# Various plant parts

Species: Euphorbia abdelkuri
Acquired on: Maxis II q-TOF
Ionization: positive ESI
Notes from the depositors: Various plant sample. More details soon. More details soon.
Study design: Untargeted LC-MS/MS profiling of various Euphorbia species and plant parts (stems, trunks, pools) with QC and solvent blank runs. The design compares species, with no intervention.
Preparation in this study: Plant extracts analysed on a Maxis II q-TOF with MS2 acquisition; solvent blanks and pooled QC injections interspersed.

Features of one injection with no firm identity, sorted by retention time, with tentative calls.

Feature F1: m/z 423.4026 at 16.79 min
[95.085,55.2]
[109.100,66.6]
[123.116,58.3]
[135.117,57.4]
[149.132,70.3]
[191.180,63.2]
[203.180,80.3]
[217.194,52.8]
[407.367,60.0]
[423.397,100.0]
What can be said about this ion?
Tentative composition C31H51+. A better scan would help confirm this.

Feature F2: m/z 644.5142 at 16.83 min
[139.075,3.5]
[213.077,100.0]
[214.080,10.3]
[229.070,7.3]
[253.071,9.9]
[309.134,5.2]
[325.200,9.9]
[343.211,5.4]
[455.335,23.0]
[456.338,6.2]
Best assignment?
Tentative composition C36H70NO8+. A better scan would help confirm this.

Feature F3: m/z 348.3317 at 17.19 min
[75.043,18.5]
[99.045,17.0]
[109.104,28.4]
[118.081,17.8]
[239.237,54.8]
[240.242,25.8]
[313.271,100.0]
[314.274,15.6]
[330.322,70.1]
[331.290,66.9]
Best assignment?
Neutral losses: H2O to 330.322. Small ions: 75.043 C3H7O2+.

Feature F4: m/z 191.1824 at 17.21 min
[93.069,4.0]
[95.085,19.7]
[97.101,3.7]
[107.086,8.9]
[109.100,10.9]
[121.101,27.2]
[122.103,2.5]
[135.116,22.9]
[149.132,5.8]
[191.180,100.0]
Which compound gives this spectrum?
No annotation.

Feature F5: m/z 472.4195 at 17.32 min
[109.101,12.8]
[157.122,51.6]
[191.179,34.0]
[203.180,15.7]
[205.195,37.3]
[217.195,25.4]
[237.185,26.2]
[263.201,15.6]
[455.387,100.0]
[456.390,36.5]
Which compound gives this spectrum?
Fragments: 455.387 C31H51O2+, 157.122 C9H17O2+. Tentative composition C31H54NO2+.

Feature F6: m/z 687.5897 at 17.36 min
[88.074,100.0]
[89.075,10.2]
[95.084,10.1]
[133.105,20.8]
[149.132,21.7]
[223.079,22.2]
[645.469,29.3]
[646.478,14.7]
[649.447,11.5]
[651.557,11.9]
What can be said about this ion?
Tentative composition C44H79O5+. A better scan would help confirm this.

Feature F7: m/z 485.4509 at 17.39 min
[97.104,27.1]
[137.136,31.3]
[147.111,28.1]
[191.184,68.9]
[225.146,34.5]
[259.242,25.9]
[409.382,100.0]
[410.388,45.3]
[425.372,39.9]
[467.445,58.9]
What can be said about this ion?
Small ions: 147.111 C6H15N2O2+.

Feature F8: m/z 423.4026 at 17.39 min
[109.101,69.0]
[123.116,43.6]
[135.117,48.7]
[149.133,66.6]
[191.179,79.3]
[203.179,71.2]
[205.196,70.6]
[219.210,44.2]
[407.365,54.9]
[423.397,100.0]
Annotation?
Main product ions: 205.196 C15H25+, 203.179 C15H23+, 191.179 C14H23+. Tentative composition C31H51+.
